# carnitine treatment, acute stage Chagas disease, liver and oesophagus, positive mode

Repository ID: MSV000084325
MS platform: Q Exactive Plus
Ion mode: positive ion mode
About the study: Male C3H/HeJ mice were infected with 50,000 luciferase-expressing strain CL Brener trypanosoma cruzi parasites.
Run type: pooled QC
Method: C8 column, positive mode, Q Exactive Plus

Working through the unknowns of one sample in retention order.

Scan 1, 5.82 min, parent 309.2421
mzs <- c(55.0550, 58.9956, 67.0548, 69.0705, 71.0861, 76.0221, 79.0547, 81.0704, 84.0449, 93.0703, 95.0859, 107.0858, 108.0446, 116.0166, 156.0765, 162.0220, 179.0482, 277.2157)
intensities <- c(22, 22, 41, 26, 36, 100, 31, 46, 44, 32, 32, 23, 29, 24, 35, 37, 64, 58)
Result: Losses from the precursor: CH4O to 277.2157. Ion formula C19H33O3+; adduct and structure open.

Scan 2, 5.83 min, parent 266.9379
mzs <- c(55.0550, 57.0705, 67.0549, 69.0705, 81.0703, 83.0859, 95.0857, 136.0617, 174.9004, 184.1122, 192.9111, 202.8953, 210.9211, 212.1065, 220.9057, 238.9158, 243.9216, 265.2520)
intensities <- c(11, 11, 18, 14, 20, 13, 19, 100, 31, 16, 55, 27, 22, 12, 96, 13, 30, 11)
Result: Reads as inorganic or metal-containing ion. This scan alone may not settle the call.

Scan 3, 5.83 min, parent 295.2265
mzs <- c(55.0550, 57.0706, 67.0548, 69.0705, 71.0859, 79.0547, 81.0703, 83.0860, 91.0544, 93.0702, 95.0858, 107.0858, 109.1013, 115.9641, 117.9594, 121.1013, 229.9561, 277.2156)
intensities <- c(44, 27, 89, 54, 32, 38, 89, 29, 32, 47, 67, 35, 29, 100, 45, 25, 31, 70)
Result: Losses from the precursor: H2O to 277.2156. Ion formula C18H31O3+; adduct and structure open.

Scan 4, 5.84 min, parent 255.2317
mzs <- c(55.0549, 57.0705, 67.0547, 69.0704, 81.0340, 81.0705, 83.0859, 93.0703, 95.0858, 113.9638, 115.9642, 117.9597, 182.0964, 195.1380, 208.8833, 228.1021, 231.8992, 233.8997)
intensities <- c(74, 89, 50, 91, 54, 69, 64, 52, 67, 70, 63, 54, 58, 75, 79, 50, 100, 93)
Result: By mass alone: 95.0858 C7H11+, 83.0859 C6H11+, 81.0705 C6H9+, 69.0704 C5H9+, 67.0547 C5H7+.

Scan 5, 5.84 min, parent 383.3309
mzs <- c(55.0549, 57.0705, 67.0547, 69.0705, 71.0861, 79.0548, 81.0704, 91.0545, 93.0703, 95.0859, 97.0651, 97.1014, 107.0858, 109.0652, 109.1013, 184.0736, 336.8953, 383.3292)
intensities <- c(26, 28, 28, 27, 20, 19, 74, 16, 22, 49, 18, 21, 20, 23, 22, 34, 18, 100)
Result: By mass alone: 109.1013 C8H13+, 109.0652 C7H9O+, 97.1014 C7H13+, 95.0859 C7H11+, 93.0703 C7H9+, 81.0704 C6H9+, 69.0705 C5H9+, 67.0547 C5H7+.

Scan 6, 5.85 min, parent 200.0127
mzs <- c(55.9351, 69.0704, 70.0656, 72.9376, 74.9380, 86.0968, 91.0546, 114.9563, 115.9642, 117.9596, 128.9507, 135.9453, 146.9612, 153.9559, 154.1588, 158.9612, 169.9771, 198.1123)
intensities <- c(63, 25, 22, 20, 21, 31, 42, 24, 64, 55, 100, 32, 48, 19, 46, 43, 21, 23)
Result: Reads as inorganic or metal-containing ion. This scan alone may not settle the call.

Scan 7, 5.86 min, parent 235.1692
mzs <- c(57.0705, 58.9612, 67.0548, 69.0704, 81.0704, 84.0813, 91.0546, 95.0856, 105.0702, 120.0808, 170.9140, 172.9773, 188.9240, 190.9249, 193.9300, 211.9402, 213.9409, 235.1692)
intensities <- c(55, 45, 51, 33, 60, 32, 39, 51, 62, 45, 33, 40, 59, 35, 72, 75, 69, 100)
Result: By mass alone: 105.0702 C8H9+, 95.0856 C7H11+, 91.0546 C7H7+, 84.0813 C5H10N+, 81.0704 C6H9+, 69.0704 C5H9+, 67.0548 C5H7+. Often a marker: 91.0546 (benzyl or tropylium), 84.0813 (lysine or pipecolate immonium); isomers are possible.

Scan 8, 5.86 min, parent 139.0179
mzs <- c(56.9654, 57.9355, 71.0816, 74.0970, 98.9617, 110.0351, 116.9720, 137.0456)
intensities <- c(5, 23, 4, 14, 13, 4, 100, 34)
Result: Reads as inorganic or metal-containing ion.

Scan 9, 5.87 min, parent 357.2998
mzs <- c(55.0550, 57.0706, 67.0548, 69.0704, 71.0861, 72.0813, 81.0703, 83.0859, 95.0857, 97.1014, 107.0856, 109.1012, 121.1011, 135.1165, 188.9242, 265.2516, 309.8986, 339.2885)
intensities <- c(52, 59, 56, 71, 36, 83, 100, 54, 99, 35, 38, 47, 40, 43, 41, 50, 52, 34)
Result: By mass alone: 121.1011 C9H13+, 109.1012 C8H13+, 95.0857 C7H11+, 83.0859 C6H11+, 81.0703 C6H9+, 72.0813 C4H10N+, 69.0704 C5H9+, 67.0548 C5H7+.

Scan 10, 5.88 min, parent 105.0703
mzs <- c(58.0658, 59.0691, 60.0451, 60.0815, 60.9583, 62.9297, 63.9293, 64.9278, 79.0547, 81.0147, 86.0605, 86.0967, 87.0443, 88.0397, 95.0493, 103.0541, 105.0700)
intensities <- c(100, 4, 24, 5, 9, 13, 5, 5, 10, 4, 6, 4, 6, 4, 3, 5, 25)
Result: By mass alone: 103.0541 C8H7+, 79.0547 C6H7+.

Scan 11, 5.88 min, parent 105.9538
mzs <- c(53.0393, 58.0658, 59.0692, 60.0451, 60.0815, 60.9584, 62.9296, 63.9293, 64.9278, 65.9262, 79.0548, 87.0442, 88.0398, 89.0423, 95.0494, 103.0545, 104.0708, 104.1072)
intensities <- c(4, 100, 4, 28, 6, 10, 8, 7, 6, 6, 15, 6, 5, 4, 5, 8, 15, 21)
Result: Reads as inorganic or metal-containing ion. This scan alone may not settle the call.

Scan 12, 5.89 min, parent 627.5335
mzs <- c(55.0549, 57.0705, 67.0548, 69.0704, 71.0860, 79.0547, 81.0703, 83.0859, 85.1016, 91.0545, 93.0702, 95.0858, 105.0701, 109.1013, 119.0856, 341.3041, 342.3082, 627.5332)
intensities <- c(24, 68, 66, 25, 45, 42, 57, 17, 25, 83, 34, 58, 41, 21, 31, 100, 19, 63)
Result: Best ion formula, uncertain: C41H71O4+.

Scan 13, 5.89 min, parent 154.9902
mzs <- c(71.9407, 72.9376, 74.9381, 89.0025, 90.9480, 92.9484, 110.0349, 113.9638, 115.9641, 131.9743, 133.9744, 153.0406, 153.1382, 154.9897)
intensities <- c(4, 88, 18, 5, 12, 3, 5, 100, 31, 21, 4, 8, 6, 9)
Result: Reads as inorganic or metal-containing ion.

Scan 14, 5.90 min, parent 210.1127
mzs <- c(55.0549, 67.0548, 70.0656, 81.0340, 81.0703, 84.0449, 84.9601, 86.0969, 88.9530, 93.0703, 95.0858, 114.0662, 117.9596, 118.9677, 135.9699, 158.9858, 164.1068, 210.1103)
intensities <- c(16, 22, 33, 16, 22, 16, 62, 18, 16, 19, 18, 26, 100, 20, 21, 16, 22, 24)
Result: Losses from the precursor: CH2O2 to 164.1068, C5H7NO3 to 81.0703. Best ion formula, uncertain: C11H16NO3+.

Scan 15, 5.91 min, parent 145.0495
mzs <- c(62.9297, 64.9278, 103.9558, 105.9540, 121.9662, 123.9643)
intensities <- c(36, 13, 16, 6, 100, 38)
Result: Ion formula C6H9O4+; adduct and structure open. Some main peaks are unassigned, so the spectrum may be mixed.

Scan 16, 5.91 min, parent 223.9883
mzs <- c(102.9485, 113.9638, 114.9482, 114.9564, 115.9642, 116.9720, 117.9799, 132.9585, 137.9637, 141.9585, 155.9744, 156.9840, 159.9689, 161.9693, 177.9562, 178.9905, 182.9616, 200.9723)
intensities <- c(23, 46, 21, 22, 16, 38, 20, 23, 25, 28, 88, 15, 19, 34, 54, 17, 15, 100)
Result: Reads as inorganic or metal-containing ion.

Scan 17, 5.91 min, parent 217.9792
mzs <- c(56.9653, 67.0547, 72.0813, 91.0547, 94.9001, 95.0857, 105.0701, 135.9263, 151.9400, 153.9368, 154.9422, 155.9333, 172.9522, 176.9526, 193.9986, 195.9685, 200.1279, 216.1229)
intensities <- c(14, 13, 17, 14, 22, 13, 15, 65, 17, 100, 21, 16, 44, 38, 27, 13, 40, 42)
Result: No annotation.

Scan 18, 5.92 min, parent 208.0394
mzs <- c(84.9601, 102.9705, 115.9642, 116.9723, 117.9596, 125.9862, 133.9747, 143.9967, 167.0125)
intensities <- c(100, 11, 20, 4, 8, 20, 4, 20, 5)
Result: Reads as inorganic or metal-containing ion. This scan alone may not settle the call.

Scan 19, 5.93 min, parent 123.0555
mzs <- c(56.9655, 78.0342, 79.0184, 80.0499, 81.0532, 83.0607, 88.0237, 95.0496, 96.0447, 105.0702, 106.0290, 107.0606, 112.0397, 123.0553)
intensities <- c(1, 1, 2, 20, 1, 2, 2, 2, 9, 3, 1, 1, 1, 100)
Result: Losses from the precursor: HCN to 96.0447, HNCO to 80.0499. [M+H]+ of C6H6N2O; probably Nicotinamide, NC(=O)c1cccnc1 or a near isomer. Class: Pyridines and derivatives.
Possible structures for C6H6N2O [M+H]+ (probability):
- Nicotinamide, NC(=O)c1cccnc1 (47%)
- none of these (53%)

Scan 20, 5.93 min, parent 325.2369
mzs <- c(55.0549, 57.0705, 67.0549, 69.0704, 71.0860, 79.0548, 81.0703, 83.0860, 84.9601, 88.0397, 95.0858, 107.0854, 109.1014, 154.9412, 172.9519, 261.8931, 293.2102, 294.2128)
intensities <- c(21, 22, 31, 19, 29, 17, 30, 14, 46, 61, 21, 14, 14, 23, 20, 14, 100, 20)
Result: Ion formula C19H33O4+; adduct and structure open.

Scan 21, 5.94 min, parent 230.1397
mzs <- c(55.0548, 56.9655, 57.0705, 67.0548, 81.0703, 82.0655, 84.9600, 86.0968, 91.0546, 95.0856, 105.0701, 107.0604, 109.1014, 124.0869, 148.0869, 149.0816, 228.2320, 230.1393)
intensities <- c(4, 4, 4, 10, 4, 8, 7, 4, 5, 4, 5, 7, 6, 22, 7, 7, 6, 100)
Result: Best ion formula, uncertain: C12H16N5+. This scan alone may not settle the call.

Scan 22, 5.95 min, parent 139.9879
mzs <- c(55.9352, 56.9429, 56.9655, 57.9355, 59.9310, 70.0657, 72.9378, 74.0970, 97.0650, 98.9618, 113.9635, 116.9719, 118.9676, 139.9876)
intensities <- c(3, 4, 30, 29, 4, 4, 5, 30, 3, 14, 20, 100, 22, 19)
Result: Reads as inorganic or metal-containing ion.

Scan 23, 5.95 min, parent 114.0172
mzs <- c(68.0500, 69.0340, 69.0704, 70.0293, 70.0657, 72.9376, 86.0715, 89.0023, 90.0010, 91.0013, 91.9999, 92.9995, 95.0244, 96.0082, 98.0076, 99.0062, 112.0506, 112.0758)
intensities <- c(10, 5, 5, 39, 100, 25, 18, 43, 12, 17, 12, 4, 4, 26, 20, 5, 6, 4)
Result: By mass alone: 96.0082 C4H2NO2+, 70.0293 C3H4NO+.

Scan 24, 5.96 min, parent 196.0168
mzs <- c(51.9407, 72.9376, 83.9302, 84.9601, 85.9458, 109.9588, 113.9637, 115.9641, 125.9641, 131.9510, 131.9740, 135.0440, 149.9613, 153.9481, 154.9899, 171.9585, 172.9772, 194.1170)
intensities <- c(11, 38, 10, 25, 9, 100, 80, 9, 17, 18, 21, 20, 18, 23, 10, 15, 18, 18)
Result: Reads as inorganic or metal-containing ion.

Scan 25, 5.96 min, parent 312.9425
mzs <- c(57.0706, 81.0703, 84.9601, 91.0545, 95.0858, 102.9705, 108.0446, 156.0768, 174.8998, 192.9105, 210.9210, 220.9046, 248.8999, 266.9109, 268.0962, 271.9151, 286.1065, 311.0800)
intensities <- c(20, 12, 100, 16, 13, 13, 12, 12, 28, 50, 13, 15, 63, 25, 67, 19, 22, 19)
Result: Reads as inorganic or metal-containing ion. This scan alone may not settle the call.
